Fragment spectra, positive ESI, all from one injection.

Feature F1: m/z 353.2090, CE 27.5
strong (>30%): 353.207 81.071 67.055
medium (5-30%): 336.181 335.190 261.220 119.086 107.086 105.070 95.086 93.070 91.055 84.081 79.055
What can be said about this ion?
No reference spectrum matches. No confident formula. Small ions: 119.086 C9H11+, 107.086 C8H11+, 105.070 C8H9+, 95.086 C7H11+, 93.070 C7H9+, 91.055 C7H7+, 84.081 C5H10N+.

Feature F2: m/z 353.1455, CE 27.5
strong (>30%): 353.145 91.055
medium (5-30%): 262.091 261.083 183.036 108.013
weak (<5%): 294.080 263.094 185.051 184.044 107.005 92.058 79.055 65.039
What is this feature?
C25H22P, seen as [M]+; assigned to Benzyltriphenylphosphonium, c1ccc(C[P+](c2ccccc2)(c2ccccc2)c2ccccc2)cc1.

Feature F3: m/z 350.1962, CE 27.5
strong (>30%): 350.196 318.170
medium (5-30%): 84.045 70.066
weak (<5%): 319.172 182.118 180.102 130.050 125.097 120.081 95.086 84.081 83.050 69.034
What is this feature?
Likely formula C19H27NO5 ([M+H]+, ion C19H28NO5+).
Annotated peaks: 69.034 C4H5O+; 70.066 C4H8N+; 83.050 C5H7O+; 84.045 C4H6NO+; 84.081 C5H10N+; 95.086 C7H11+; 120.081 C8H10N+; 125.097 C8H13O+; 130.050 C5H8NO3+; 180.102 C10H14NO2+; 182.118 C10H16NO2+; 318.170 C18H24NO4+; 350.196 C19H28NO5+ precursor

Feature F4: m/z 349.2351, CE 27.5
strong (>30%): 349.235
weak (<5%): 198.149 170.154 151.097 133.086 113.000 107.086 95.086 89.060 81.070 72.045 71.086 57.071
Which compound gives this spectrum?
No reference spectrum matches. No confident formula. Small ions: 133.086 C6H13O3+, 89.060 C4H9O2+, 81.070 C6H9+.

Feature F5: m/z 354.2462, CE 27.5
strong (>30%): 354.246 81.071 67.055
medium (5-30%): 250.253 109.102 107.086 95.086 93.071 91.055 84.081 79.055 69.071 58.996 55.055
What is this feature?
Tentative composition C20H36NO2S+.
Annotated peaks: 55.055 C4H7+; 58.996 C2H3S+; 67.055 C5H7+; 69.071 C5H9+; 79.055 C6H7+; 81.071 C6H9+; 84.081 C5H10N+; 91.055 C7H7+; 93.071 C7H9+; 95.086 C7H11+; 107.086 C8H11+; 109.102 C8H13+; 250.253 C17H32N+; 354.246 C20H36NO2S+ precursor

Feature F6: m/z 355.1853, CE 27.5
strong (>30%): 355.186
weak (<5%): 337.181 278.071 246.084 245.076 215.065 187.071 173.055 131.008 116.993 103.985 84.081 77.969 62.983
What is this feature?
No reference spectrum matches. No confident formula. Small ions: 84.081 C5H10N+.

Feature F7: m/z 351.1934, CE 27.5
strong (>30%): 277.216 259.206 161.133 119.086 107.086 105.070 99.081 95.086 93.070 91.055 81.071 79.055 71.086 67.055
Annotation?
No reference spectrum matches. No confident formula. Small ions: 161.133 C12H17+, 119.086 C9H11+, 107.086 C8H11+, 105.070 C8H9+, 99.081 C6H11O+, 95.086 C7H11+, 93.070 C7H9+.

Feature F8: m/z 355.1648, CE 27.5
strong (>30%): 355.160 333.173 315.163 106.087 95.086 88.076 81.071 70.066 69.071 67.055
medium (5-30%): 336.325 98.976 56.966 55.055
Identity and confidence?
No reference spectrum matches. No confident formula. Small ions: 106.087 C4H12NO2+, 88.076 C4H10NO+.

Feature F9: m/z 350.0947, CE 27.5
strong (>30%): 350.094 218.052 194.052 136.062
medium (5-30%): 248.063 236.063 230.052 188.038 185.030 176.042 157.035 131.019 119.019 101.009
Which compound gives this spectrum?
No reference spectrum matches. Tentative formulas, best first: C10H16N5O9+ 0.09. Mass differences fit C5H8O4 to 218.052. Small ions: 136.062 C5H6N5+.

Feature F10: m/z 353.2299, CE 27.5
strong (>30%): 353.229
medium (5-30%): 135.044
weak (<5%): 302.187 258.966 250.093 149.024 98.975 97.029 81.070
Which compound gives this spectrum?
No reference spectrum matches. No confident formula. Small ions: 97.029 C5H5O2+, 81.070 C6H9+.

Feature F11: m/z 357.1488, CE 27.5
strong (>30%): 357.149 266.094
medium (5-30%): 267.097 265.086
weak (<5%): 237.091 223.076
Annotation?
Tentative composition C24H21O3+.
Ranked candidates for C24H20O3 [M+H]+: 7-methyl-2-(4-methylphenyl)-8-phenylmethoxychromen-4-one, Cc1ccc(-c2cc(=O)c3ccc(C)c(OCc4ccccc4)c3o2)cc1 (15%); not listed (85%)
Annotated peaks: 265.086 C17H13O3+; 266.094 C17H14O3+•; 357.149 C24H21O3+ precursor

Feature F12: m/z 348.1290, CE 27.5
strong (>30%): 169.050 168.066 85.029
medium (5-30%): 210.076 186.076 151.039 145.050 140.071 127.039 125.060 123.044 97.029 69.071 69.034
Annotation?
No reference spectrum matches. No confident formula. Mass differences fit C6H12O6 to 168.066. Small ions: 169.050 C8H9O4+, 168.066 C8H10NO3+, 145.050 C6H9O4+, 140.071 C7H10NO2+, 127.039 C6H7O3+, 125.060 C7H9O2+, 123.044 C7H7O2+, 97.029 C5H5O2+.

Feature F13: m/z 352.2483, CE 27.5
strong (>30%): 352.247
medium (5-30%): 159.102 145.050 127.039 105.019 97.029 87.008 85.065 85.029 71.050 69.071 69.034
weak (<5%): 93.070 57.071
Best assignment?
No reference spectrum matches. No confident formula. Small ions: 159.102 C8H15O3+, 145.050 C6H9O4+, 127.039 C6H7O3+, 105.019 C3H5O4+, 97.029 C5H5O2+, 93.070 C7H9+, 87.008 C3H3O3+, 85.065 C5H9O+, 85.029 C4H5O2+.

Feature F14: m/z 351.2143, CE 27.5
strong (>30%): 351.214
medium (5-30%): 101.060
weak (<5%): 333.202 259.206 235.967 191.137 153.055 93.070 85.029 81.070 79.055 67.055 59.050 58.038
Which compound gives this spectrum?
Tentative composition C18H32NaO5+. This spectrum alone may not be enough to confirm it.
Annotated peaks: 59.050 C3H7O+; 67.055 C5H7+; 79.055 C6H7+; 81.070 C6H9+; 85.029 C4H5O2+; 93.070 C7H9+; 101.060 C5H9O2+; 153.055 C8H9O3+; 259.206 C18H27O+; 351.214 C18H32NaO5+ precursor

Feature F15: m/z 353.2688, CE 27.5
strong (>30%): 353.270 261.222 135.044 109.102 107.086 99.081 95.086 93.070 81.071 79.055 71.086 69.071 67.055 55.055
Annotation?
A weak lead: MG 18:3, C21H36O4, [M+H]+.
Annotated peaks: 55.055 C4H7+; 67.055 C5H7+; 69.071 C5H9+; 71.086 C5H11+; 79.055 C6H7+; 81.071 C6H9+; 93.070 C7H9+; 95.086 C7H11+; 99.081 C6H11O+; 107.086 C8H11+; 109.102 C8H13+; 135.044 C8H7O2+; 261.222 C18H29O+; 353.270 C21H37O4+ precursor

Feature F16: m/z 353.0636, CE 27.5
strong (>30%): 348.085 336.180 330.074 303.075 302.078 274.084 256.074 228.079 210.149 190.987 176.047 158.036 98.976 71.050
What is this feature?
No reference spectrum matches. No confident formula.

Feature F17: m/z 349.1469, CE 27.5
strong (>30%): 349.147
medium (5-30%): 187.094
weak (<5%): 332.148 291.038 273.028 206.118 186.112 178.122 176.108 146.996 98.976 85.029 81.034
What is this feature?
Tentative composition C13H26NaO9+.
Annotated peaks: 81.034 C5H5O+; 85.029 C4H5O2+; 187.094 C7H16NaO4+; 349.147 C13H26NaO9+ precursor

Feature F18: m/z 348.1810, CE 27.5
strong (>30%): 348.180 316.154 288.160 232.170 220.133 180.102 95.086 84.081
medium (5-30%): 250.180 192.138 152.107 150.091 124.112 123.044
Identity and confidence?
Tentative composition C19H26NO5+.
Annotated peaks: 84.081 C5H10N+; 95.086 C7H11+; 123.044 C7H7O2+; 124.112 C8H14N+; 150.091 C9H12NO+; 152.107 C9H14NO+; 180.102 C10H14NO2+; 192.138 C12H18NO+; 220.133 C13H18NO2+; 232.170 C15H22NO+; 250.180 C15H24NO2+; 288.160 C17H22NO3+; 316.154 C18H22NO4+; 348.180 C19H26NO5+ precursor

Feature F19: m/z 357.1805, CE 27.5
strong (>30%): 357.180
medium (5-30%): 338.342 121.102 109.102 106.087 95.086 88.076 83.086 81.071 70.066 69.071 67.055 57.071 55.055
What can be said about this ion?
Tentative composition C20H25N2O4+.
Annotated peaks: 55.055 C4H7+; 57.071 C4H9+; 67.055 C5H7+; 69.071 C5H9+; 70.066 C4H8N+; 81.071 C6H9+; 83.086 C6H11+; 88.076 C4H10NO+; 95.086 C7H11+; 106.087 C4H12NO2+; 109.102 C8H13+; 121.102 C9H13+; 357.180 C20H25N2O4+ precursor

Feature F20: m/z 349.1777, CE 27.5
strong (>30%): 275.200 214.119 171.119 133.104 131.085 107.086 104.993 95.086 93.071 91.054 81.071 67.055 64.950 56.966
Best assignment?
Tentative composition C18H30KO4+. This spectrum alone may not be enough to confirm it.
Annotated peaks: 67.055 C5H7+; 81.071 C6H9+; 91.054 C7H7+; 93.071 C7H9+; 95.086 C7H11+; 107.086 C8H11+; 131.085 C10H11+; 275.200 C18H27O2+

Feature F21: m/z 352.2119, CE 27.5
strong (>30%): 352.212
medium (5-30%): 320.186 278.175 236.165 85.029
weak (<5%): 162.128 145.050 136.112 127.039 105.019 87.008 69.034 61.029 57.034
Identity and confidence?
Likely formula C19H29NO5 ([M+H]+, ion C19H30NO5+).
Ranked candidates for C19H29NO5 [M+H]+: Stemonidine, COC1CCCN2C(C3CC(C)C(=O)O3)CCC2C12CC(C)C(=O)O2 (10%); not listed (90%)
Annotated peaks: 57.034 C3H5O+; 61.029 C2H5O2+; 69.034 C4H5O+; 85.029 C4H5O2+; 87.008 C3H3O3+; 105.019 C3H5O4+; 127.039 C6H7O3+; 136.112 C9H14N+; 145.050 C6H9O4+; 162.128 C11H16N+; 236.165 C14H22NO2+; 278.175 C16H24NO3+; 320.186 C18H26NO4+; 352.212 C19H30NO5+ precursor

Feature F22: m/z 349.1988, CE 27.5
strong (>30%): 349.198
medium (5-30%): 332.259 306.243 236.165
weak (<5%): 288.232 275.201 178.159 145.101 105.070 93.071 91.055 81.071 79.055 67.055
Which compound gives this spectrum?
Tentative composition C18H30NaO5+. This spectrum alone may not be enough to confirm it.
Annotated peaks: 67.055 C5H7+; 79.055 C6H7+; 81.071 C6H9+; 91.055 C7H7+; 93.071 C7H9+; 105.070 C8H9+; 145.101 C11H13+; 275.201 C18H27O2+; 349.198 C18H30NaO5+ precursor

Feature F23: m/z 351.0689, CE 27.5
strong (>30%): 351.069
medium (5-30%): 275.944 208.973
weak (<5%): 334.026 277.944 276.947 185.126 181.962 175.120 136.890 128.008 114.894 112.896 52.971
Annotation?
Reads as inorganic or metal-containing ion.

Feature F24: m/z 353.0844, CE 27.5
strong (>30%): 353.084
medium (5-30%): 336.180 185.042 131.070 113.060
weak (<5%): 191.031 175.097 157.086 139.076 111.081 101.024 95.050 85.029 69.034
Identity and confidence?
Tentative composition C14H18NaO9+.
Annotated peaks: 69.034 C4H5O+; 85.029 C4H5O2+; 95.050 C6H7O+; 101.024 C4H5O3+; 111.081 C7H11O+; 113.060 C6H9O2+; 131.070 C6H11O3+; 139.076 C8H11O2+; 157.086 C8H13O3+; 175.097 C8H15O4+; 185.042 C6H10NaO5+; 191.031 C8H8NaO4+; 353.084 C14H18NaO9+ precursor

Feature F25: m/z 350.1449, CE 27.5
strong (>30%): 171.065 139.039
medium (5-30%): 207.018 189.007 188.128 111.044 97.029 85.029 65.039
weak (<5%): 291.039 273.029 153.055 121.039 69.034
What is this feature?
[M+NH4]+ of C14H20O9; a weak lead is COc1ccc(O)c(OC2OC(CO)C(O)C(O)C2O)c1OC or something close to it. Likely class: Organooxygen compounds.
Ranked candidates for C14H20O9 [M+NH4]+: Koaburaside, COc1cc(OC2OC(CO)C(O)C(O)C2O)cc(OC)c1O (23%); Leonuriside A, COc1cc(O)cc(OC)c1OC1OC(CO)C(O)C(O)C1O (10%); COc1ccc(O)c(OC2OC(CO)C(O)C(O)C2O)c1OC (5%); not listed (62%)
Annotated peaks: 65.039 C5H5+; 69.034 C4H5O+; 85.029 C4H5O2+; 97.029 C5H5O2+; 111.044 C6H7O2+; 139.039 C7H7O3+; 153.055 C8H9O3+; 171.065 C8H11O4+; 188.128 C9H18NO3+

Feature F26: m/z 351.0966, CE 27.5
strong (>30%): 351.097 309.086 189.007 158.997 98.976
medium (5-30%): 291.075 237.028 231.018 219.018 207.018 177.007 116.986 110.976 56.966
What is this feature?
Likely calcium adduct ion: CaC12H23O9+.

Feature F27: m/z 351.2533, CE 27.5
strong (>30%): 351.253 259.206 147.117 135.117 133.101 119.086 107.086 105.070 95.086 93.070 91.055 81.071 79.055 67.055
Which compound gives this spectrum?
Likely formula C21H34O4 ([M+H]+, ion C21H35O4+).
Annotated peaks: 67.055 C5H7+; 79.055 C6H7+; 81.071 C6H9+; 91.055 C7H7+; 93.070 C7H9+; 95.086 C7H11+; 105.070 C8H9+; 107.086 C8H11+; 119.086 C9H11+; 133.101 C10H13+; 135.117 C10H15+; 147.117 C11H15+; 259.206 C18H27O+; 351.253 C21H35O4+ precursor

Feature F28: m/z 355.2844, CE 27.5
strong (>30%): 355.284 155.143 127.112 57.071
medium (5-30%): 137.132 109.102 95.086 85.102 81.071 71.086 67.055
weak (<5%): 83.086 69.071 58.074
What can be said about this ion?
The ion is C21H39O4+. Likely class: Glycerolipids.
Annotated peaks: 57.071 C4H9+; 67.055 C5H7+; 71.086 C5H11+; 81.071 C6H9+; 85.102 C6H13+; 95.086 C7H11+; 109.102 C8H13+; 127.112 C8H15O+; 137.132 C10H17+; 155.143 C10H19O+; 355.284 C21H39O4+ precursor

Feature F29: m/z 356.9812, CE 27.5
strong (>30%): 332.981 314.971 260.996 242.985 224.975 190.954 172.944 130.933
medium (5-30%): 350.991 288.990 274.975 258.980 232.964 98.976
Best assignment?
Reads as inorganic or metal-containing ion.

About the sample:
Study organism: Stemona japonica
MS platform: Q Exactive
Title: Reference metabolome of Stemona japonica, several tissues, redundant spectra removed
